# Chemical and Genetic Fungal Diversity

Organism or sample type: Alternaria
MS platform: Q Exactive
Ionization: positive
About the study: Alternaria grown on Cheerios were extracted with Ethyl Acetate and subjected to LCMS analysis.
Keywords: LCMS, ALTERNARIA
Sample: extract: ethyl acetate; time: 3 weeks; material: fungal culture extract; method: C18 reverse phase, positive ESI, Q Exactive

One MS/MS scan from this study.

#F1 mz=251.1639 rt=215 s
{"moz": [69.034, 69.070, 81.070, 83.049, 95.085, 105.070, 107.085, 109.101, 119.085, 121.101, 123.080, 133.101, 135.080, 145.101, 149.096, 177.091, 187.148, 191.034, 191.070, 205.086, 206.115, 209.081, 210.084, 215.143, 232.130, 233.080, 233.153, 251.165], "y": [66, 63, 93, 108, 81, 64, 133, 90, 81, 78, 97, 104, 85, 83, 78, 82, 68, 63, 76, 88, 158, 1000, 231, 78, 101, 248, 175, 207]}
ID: Likely formula C15H22O3 ([M+H]+, ion C15H23O3+). Some main peaks are unassigned, so the spectrum may be mixed.
